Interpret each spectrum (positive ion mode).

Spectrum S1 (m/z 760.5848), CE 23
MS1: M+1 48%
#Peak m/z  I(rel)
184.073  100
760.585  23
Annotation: Ion C42H83NO8P+, likely [M+H]+ of C42H82NO8P; structure open. A better scan would help confirm this. Confidence 0.85. RT = 460 s

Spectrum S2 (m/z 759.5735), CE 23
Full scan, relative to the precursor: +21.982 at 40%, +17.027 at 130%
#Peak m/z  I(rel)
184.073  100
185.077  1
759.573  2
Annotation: [M+H]+ of PC 34:2, C42H80NO8P. The selected precursor is its M+1 isotope peak. Confidence 0.90. RT = 457 s

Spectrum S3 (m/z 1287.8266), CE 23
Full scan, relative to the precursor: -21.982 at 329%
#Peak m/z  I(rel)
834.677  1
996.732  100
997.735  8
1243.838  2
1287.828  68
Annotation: [M+Na]+ of C65H120N2O21; a weak lead is GM3 d20:1/22:0, CCCCCCCCCCCCCCCC=CC(O)C(COC1OC(CO)C(OC2OC(CO)C(O)C(OC3(C(=O)O)CC(O)C(NC(C)=O)C(C(O)C(O)CO)O3)C2O)C(O)C1O)NC(=O)CCCCCCCCCCCCCCCCCCCCC or something close to it. Confidence 0.51. RT = 453 s.
Candidates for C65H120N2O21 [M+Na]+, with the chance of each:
GM3 d18:1/24:0, CCCCCCCCCCCCCC=CC(O)C(COC1OC(CO)C(OC2OC(CO)C(O)C(OC3(C(=O)O)CC(O)C(NC(C)=O)C(C(O)C(O)CO)O3)C2O)C(O)C1O)NC(=O)CCCCCCCCCCCCCCCCCCCCCCC: 0.14
CCCCCCCCCCCCCCCCCCCCCC=CC(O)C(COC1OC(CO)C(OC2OC(CO)C(O)C(OC3(C(=O)O)CC(O)C(NC(C)=O)C(C(O)C(O)CO)O3)C2O)C(O)C1O)NC(=O)CCCCCCCCCCCCCCC: 0.05
CCCCCCCCCCCCCCCCCCCC=CC(O)C(COC1OC(CO)C(OC2OC(CO)C(O)C(OC3(C(=O)O)CC(O)C(NC(C)=O)C(C(O)C(O)CO)O3)C2O)C(O)C1O)NC(=O)CCCCCCCCCCCCCCCCC: 0.04
GM3 d20:1/22:0, CCCCCCCCCCCCCCCC=CC(O)C(COC1OC(CO)C(OC2OC(CO)C(O)C(OC3(C(=O)O)CC(O)C(NC(C)=O)C(C(O)C(O)CO)O3)C2O)C(O)C1O)NC(=O)CCCCCCCCCCCCCCCCCCCCC: 0.03
other: 0.74

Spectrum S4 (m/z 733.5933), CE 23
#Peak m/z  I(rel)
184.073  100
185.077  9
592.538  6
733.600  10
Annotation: [M+H]+ of PC O-33:1, C41H82NO7P. The selected precursor is its M+1 isotope peak. Confidence 0.92. The spectrum may be mixed. RT = 457 s

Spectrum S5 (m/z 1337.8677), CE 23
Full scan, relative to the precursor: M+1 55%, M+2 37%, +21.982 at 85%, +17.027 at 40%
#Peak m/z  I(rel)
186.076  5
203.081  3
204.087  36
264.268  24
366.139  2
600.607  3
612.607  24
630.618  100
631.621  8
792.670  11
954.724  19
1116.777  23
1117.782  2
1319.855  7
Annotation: Composition C68H125N2O23+; not identified further. Some main peaks are unassigned, so the spectrum may be mixed. RT = 453 s

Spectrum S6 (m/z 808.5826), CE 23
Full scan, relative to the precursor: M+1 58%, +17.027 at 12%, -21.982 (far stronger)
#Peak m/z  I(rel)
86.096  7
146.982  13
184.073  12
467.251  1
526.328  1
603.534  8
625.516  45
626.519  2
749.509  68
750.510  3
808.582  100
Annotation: Neutral losses: C3H9N to 749.509. Peaks explained: 749.509 C41H75NaO8P+, 603.534 C39H71O4+, 146.982 C2H5NaO4P+. Composition C44H84NNaO8P+; not identified further. Confidence 0.95. RT = 456 s

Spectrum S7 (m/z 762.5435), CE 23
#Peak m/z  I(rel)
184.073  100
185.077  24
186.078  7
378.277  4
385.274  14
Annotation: Main product ions: 385.274 C25H37O3+, 184.073 C5H15NO4P+. Tentative composition C44H77NO7P+. Class: Glycerophospholipids. Confidence 0.78. The spectrum may be mixed. RT = 456 s

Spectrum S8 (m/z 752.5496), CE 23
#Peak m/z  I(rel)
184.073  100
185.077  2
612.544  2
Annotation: Tentative composition C43H77NO7P+. The selected precursor is its M+2 isotope peak. Confidence 0.78. The spectrum may be mixed. RT = 454 s

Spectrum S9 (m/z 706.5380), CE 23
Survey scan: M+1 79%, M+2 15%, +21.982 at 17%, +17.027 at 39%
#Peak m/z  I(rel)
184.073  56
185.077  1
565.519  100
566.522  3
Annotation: Neutral losses: C2H8NO4P to 565.519. Tentative composition C38H77NO8P+. A better scan would help confirm this. Confidence 0.88. RT = 456 s

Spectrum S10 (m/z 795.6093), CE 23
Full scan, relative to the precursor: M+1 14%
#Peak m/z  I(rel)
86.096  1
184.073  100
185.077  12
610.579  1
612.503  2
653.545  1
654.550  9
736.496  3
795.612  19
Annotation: Probably PC O-38:5, C46H84NO7P, as [M+H]+. The selected precursor is its M+1 isotope peak. Confidence 0.86. RT = 455 s

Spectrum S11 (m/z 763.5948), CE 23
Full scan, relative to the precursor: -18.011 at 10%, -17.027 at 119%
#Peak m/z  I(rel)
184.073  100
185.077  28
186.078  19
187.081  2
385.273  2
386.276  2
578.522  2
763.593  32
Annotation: Tentative composition C41H84N2O8P+. Confidence 0.68. RT = 454 s

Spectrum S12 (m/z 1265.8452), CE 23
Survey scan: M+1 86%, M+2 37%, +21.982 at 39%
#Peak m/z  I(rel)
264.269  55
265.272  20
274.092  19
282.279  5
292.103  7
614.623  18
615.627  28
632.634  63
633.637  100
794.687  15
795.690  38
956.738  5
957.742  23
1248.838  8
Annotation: Assigned ions: 957.742 C51H105O15+, 274.092 C11H16NO7+, 264.269 C18H34N+. Composition C65H121N2O21+; not identified further. Some main peaks are unassigned, so the spectrum may be mixed. RT = 452 s

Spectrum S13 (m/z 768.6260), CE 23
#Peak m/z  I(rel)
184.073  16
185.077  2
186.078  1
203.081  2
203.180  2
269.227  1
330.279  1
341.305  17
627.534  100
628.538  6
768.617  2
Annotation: Tentative composition C45H87NO6P+. This ion alone may not settle the call. Confidence 0.82. The spectrum may be mixed. RT = 459 s

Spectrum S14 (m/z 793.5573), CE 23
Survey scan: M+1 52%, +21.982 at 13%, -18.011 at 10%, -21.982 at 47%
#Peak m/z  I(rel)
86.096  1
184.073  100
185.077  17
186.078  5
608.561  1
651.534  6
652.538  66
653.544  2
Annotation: Neutral losses: C2H8NO4P to 652.538. Composition C45H79NO8P+; not identified further. The selected precursor is its M+1 isotope peak. Confidence 0.97. RT = 455 s

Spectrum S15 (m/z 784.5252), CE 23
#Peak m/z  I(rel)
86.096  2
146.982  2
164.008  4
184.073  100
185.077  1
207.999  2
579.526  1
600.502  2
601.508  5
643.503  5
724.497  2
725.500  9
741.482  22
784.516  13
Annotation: Tentative composition C44H76NNaO7P+. Confidence 0.65. The spectrum may be mixed. RT = 458 s

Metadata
Organism: Homo sapiens
Mass spectrometer: Thermo Orbitrap Exploris 240
Preparation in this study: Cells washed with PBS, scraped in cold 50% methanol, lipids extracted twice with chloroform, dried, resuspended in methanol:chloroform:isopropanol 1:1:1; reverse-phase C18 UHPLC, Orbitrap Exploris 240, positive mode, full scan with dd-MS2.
Time: 24 hours post infection
Strain: HFF-hTERT fibroblasts
Treatment: HCMV infection (TB40/E-GFP)
Material: cultured fibroblast cells
Study: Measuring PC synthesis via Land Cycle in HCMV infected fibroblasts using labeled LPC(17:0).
